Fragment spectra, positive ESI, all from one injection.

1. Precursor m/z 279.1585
Large [>33%]:
149.023 [C8H5O3+ loss of C8H18O]
Medium [8-33%]:
150.026
Small [<8%]:
167.036 / 267.004
Annotation?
Tentatively Dibutyl phthalate, CCCCOC(=O)c1ccccc1C(=O)OCCCC or a related isomer (C16H22O4, [M+H]+). A better scan would help confirm this. Estimated probability 0.56. Retention time: 27 s.
Possible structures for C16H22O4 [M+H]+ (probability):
  0.56 Dibutyl phthalate, CCCCOC(=O)c1ccccc1C(=O)OCCCC
  0.10 Diisobutyl phthalate, CC(C)COC(=O)c1ccccc1C(=O)OCC(C)C
  0.34 other

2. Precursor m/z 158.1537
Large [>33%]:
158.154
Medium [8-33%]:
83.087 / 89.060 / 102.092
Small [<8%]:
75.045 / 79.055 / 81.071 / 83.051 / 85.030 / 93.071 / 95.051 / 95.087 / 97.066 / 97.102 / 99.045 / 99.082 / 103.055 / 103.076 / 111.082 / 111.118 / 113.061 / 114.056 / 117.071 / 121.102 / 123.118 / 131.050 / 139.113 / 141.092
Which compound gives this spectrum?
Likely formula C9H19NO ([M+H]+, ion C9H20NO+). Retention time: 27 s.

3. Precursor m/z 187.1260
Large [>33%]:
88.022 [C3H6NS+ loss of C6H13N] / 187.126 [C9H19N2S+ precursor]
Medium [8-33%]:
81.071 / 83.087 / 101.061 / 167.058
Small [<8%]:
79.055 / 83.050 / 85.030 / 95.087 / 99.045 / 99.081 / 105.071 / 109.103 / 111.045 / 113.025 / 123.082 / 127.040 / 129.056 / 130.991 / 133.103 / 141.092 / 143.087 / 149.046 / 159.068
Identity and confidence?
[M+H]+ of C9H18N2S, probably 3-cyclohexyl-1,1-dimethylthiourea, CN(C)C(=S)NC1CCCCC1. A better scan would help confirm this. Estimated probability 0.73. Retention time: 21 s.
Possible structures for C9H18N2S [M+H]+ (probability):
  0.73 3-cyclohexyl-1,1-dimethylthiourea, CN(C)C(=S)NC1CCCCC1
  0.27 other

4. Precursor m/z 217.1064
Large [>33%]:
86.061 / 99.044 [C5H7O2+ loss of C5H10O3]
Medium [8-33%]:
84.082 / 85.029 [C4H5O2+ loss of C6H12O3] / 86.097 / 95.050 [C6H7O+ loss of C4H10O4] / 97.029 [C5H5O2+ loss of C5H12O3] / 100.077 / 111.044 [C6H7O2+ loss of C4H10O3] / 118.086 / 155.072 / 165.007 / 171.149 / 173.013 / 173.083 / 191.023 / 217.105 [C10H17O5+ precursor]
Small [<8%]:
83.050 / 85.066 / 90.949 / 97.066 / 101.061 / 120.067 / 145.019 / 159.068 / 163.030 / 172.992 / 198.126
Best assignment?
Best ion formula, uncertain: C10H17O5+. This ion alone may not settle the call. Estimated probability 0.82. Retention time: 31 s.

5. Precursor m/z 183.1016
Large [>33%]:
81.071 [C6H9+ loss of C4H6O3] / 95.051 / 95.086 [C7H11+ loss of C3H4O3] / 105.034 [C7H5O+ loss of C3H10O2] / 109.102 [C8H13+ loss of C2H2O3] / 123.044 [C7H7O2+ loss of C3H8O] / 123.081 / 125.060 [C7H9O2+ loss of C3H6O] / 137.096 [C9H13O+ loss of CH2O2] / 153.054 [C8H9O3+ loss of C2H6] / 165.091 [C10H13O2+ loss of H2O]
Medium [8-33%]:
83.086 [C6H11+ loss of C4H4O3] / 93.071 / 97.065 [C6H9O+ loss of C4H6O2] / 97.102 / 99.046 / 107.087 / 109.066 / 119.087 / 121.103 / 123.118 / 125.025 / 140.049 / 153.019 / 155.072 / 157.052 / 170.057 / 183.102 [C10H15O3+ precursor]
Identity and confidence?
Likely formula C10H14O3 ([M+H]+, ion C10H15O3+). Estimated probability 0.84. Retention time: 30 s.

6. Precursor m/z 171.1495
Large [>33%]:
89.071 [C3H9N2O+ loss of C6H10] / 171.149 [C9H19N2O+ precursor]
Medium [8-33%]:
83.086 [C6H11+ loss of C3H8N2O] / 97.065 [C6H9O+ loss of C3H10N2] / 97.103 / 111.044
Small [<8%]:
79.056 / 81.070 [C6H9+ loss of C3H10N2O] / 83.050 / 85.030 / 90.075 / 93.071 / 95.050 / 95.086 [C7H11+ loss of C2H8N2O] / 99.045 / 107.081 / 107.087 / 109.066 / 109.103 / 111.082 / 113.024 / 115.040 / 125.062 / 125.098 / 135.119 / 139.040 / 153.093 / 153.129
Annotation?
Likely formula C9H18N2O ([M+H]+, ion C9H19N2O+). Estimated probability 0.87. Retention time: 26 s.
Possible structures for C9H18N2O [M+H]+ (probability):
  0.24 3-Cyclohexyl-1,1-dimethylurea, CN(C)C(=O)NC1CCCCC1
  0.05 1-Cyclohexyl-3-ethylurea, CCNC(=O)NC1CCCCC1
  0.71 other

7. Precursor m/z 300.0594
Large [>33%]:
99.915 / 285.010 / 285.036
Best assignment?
Reads as siloxane background ion. A better scan would help confirm this. Estimated probability 0.93. Retention time: 30 s.

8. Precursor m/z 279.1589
Large [>33%]:
149.023 [C8H5O3+ loss of C8H18O]
Medium [8-33%]:
150.027
Small [<8%]:
267.003
What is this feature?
Tentatively Dibutyl phthalate, CCCCOC(=O)c1ccccc1C(=O)OCCCC or a related isomer (C16H22O4, [M+H]+). Estimated probability 0.52. Retention time: 22 s.
Possible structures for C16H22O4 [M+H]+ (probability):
  0.52 Dibutyl phthalate, CCCCOC(=O)c1ccccc1C(=O)OCCCC
  0.05 Octyl hydrogen phthalate, CCCCCCCCOC(=O)c1ccccc1C(=O)O
  0.05 Diisobutyl phthalate, CC(C)COC(=O)c1ccccc1C(=O)OCC(C)C
  0.38 other

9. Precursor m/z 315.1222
Large [>33%]:
149.060 [C9H9O2+ loss of C9H10O3]
Medium [8-33%]:
105.034 [C7H5O+] / 150.065
Which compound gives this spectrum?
[M+H]+ of C18H18O5; best candidate, uncertain: Diethylene glycol dibenzoate, O=C(OCCOCCOC(=O)c1ccccc1)c1ccccc1. Estimated probability 0.52. Retention time: 24 s.
Possible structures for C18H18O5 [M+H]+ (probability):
  0.52 Diethylene glycol dibenzoate, O=C(OCCOCCOC(=O)c1ccccc1)c1ccccc1
  0.48 other

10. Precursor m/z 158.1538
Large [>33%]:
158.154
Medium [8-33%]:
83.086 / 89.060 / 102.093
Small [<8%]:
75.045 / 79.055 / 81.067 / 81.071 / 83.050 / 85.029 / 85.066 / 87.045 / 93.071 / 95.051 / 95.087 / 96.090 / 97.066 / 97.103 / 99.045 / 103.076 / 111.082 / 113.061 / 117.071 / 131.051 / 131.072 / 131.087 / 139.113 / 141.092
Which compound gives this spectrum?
Best ion formula, uncertain: C9H20NO+. Retention time: 22 s.

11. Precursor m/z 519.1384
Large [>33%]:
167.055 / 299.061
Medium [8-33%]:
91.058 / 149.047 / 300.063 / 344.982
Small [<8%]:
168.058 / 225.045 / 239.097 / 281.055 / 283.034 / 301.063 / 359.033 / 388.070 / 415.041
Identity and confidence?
Reads as siloxane background ion. Estimated probability 0.95. Retention time: 21 s.

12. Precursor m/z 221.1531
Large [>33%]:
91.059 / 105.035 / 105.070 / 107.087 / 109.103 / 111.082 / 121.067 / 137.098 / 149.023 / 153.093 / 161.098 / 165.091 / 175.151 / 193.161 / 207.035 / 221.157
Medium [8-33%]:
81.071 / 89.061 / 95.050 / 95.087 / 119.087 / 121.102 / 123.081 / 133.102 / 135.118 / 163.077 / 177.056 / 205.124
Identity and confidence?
The ion at 111.082 would be the monomer if this is a proton-bound dimer. Precursor loses C4H8 to 165.091. Small ions: 105.070 C8H9+. Formula: undetermined. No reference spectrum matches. Retention time: 30 s.

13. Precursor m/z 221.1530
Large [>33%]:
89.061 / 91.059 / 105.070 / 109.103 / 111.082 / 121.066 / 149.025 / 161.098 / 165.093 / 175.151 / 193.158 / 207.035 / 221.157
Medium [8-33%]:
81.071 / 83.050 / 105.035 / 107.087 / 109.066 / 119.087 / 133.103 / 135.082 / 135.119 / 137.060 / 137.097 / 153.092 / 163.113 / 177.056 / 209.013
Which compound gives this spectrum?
Likely formula C14H20O2 ([M+H]+, ion C14H21O2+). Retention time: 19 s.

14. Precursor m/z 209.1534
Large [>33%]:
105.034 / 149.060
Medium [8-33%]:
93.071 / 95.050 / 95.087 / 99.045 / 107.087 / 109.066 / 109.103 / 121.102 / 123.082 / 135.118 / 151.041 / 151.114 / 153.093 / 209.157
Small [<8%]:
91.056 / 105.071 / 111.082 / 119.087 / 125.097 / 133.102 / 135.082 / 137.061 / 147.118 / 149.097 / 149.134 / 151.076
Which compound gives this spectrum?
Ion formula C13H21O2+; adduct and structure open. Retention time: 24 s.

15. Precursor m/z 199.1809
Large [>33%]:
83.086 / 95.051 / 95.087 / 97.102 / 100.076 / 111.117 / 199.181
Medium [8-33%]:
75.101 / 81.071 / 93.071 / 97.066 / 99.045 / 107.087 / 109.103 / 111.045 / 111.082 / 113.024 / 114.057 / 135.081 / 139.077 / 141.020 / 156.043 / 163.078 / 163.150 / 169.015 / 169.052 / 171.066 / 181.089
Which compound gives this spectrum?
Best ion formula, uncertain: C11H23N2O+. This ion alone may not settle the call. Retention time: 23 s.

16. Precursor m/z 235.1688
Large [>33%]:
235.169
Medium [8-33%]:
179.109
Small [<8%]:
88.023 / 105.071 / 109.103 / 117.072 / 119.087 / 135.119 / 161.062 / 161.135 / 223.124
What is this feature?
Ion formula C15H23O2+; adduct and structure open. A better scan would help confirm this. Retention time: 28 s.

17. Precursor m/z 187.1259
Large [>33%]:
88.022 [C3H6NS+ loss of C6H13N] / 187.127 [C9H19N2S+ precursor]
Medium [8-33%]:
83.086 [C6H11+ from *C1CCCCC1] / 111.045 / 113.025 / 167.058
Small [<8%]:
79.924 / 81.071 / 85.030 / 89.026 / 90.018 / 91.055 / 95.086 / 97.066 / 99.045 / 99.082 / 101.061 / 105.035 / 105.049 / 109.102 / 119.087 / 123.082 / 127.040 / 127.077 / 129.056 / 142.070 / 149.046
Which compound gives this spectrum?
[M+H]+ of C9H18N2S, probably 3-cyclohexyl-1,1-dimethylthiourea, CN(C)C(=S)NC1CCCCC1. A better scan would help confirm this. Estimated probability 0.71. Retention time: 27 s.
Possible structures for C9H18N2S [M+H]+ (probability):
  0.71 3-cyclohexyl-1,1-dimethylthiourea, CN(C)C(=S)NC1CCCCC1
  0.29 other

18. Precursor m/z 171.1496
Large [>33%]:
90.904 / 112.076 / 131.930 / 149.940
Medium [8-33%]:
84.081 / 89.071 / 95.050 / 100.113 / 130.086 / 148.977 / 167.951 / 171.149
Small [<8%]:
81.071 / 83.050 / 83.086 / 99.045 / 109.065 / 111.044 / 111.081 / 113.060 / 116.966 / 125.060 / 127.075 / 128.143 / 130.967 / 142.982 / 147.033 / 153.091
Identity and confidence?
Best ion formula, uncertain: C9H19N2O+. A better scan would help confirm this. Much of the strong signal is not assigned to this ion. Retention time: 31 s.

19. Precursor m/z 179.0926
Large [>33%]:
105.034 / 137.082 [C6H9N4+ loss of C2H2O]
Medium [8-33%]:
95.050 [C6H7O+ loss of C2H4N4] / 95.061 [C5H7N2+ loss of C3H4N2O] / 95.087 / 107.087 / 109.103 / 123.046 / 135.081 / 147.044 / 179.095 [C8H11N4O+ precursor]
Small [<8%]:
79.055 / 81.071 / 91.056 / 93.071 / 106.038 / 109.066 / 111.045 / 119.050 / 119.087 / 121.066 / 121.103 / 123.118 / 133.103 / 137.061 / 161.062 / 161.097 / 163.077
What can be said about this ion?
Best ion formula, uncertain: C8H11N4O+. A better scan would help confirm this. Estimated probability 0.78. Retention time: 20 s.

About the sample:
Sample origin: Homo sapiens
MS platform: Q Exactive
Preparation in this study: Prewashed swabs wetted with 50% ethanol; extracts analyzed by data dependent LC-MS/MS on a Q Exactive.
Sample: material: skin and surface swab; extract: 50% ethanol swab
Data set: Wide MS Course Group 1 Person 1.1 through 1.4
